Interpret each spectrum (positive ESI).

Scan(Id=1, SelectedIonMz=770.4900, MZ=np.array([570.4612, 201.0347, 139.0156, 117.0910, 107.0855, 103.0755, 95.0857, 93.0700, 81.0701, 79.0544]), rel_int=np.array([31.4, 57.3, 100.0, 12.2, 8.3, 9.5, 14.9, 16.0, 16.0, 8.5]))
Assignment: Small ions: 117.0910 C6H13O2+, 107.0855 C8H11+, 103.0755 C5H11O2+, 95.0857 C7H11+, 93.0700 C7H9+, 81.0701 C6H9+, 79.0544 C6H7+. Retention 10.9 min.

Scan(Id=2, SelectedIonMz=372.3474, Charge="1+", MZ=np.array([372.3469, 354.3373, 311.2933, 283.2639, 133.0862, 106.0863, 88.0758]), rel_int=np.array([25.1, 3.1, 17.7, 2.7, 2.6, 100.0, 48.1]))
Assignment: Likely N,N-bis(2-hydroxyethyl)octadecanamide, CCCCCCCCCCCCCCCCCC(=O)N(CCO)CCO or a close isomer (C22H45NO3, [M+H]+). Class: Fatty Acyls. (p = 0.77). Retention 11.3 min.
Fragment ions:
372.3469 C22H46NO3+ (precursor)
106.0863 C4H12NO2+
88.0758 C4H10NO+
Chance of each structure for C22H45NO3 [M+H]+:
77% N,N-bis(2-hydroxyethyl)octadecanamide, CCCCCCCCCCCCCCCCCC(=O)N(CCO)CCO
23% other

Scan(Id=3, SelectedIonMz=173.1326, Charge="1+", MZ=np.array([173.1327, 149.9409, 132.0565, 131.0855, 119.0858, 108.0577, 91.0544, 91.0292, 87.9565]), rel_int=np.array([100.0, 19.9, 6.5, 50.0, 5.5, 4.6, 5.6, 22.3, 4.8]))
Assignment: Ion formula C13H17+; adduct and structure open. This scan alone may not settle the call. (p = 0.97). Retention 11.4 min.
Fragment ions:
173.1327 C13H17+ (precursor)
131.0855 C10H11+ loss of C3H6
119.0858 C9H11+ loss of C4H6
91.0544 C7H7+ loss of C6H10
Chance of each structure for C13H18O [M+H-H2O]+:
9% 4,6,7-trimethyl-1,2,3,4-tetrahydronaphthalen-1-ol, Cc1cc2c(cc1C)C(O)CCC2C
4% 2,2,4,7-tetramethyl-1,3-dihydroinden-1-ol, Cc1ccc(C)c2c1CC(C)(C)C2O
87% other

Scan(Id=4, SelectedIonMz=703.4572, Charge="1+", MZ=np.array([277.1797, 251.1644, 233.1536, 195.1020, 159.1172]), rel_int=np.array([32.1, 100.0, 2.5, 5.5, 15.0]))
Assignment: Candidate ion formulas, none certain: C44H63O7+ (93% of fragment height). If right, neutral C44H62O7, [M+H]+. Assuming C44H63O7+: peaks explained: 277.1797 C17H25O3+, 251.1644 C15H23O3+, 195.1020 C11H15O3+, 159.1172 C12H15+. Retention 11.5 min.

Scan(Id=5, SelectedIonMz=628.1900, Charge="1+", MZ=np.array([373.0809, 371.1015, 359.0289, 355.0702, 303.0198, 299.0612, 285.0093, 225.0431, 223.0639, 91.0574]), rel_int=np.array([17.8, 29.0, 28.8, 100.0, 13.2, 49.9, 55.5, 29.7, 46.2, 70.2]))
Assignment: Reads as siloxane background ion. (p = 0.95). Retention 11.5 min.

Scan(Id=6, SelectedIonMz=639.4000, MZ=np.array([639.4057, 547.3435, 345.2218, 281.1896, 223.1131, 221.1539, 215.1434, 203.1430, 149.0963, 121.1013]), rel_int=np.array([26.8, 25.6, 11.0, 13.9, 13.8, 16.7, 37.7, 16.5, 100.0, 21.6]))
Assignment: Small ions: 149.0963 C10H13O+, 121.1013 C9H13+. Candidate ion formulas, none certain: C37H55N2O7+ (95% of fragment height). Retention 11.6 min.

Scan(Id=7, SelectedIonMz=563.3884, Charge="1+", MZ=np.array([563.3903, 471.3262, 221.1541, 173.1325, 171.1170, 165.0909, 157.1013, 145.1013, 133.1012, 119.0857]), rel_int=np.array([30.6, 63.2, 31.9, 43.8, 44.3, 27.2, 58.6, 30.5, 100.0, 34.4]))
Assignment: C40H51O2+; most likely C40H50O2 as [M+H]+. No structure assigned. Class: Prenol lipids. (p = 0.80). Retention 12.8 min.
Fragment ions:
563.3903 C40H51O2+ (precursor)
471.3262 C33H43O2+ loss of C7H8
221.1541 C14H21O2+
173.1325 C13H17+
171.1170 C13H15+
165.0909 C10H13O2+
157.1013 C12H13+
145.1013 C11H13+
133.1012 C10H13+
119.0857 C9H11+

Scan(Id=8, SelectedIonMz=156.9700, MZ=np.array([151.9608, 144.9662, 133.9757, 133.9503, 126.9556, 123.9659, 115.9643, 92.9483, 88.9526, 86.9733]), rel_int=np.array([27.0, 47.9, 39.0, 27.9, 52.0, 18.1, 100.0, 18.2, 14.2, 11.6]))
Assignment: Reads as inorganic or metal-containing ion. (p = 0.80). Retention 13.3 min.

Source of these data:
Organism or sample type: Pseudo-nitzschia subpacifica
Instrument: Q-Exactive
Preparation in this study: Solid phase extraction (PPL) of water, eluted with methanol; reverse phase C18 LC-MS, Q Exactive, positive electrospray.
Extract: unfiltered
Material: culture dissolved organic matter
Data set: Pseudonitzschia Metabolomes
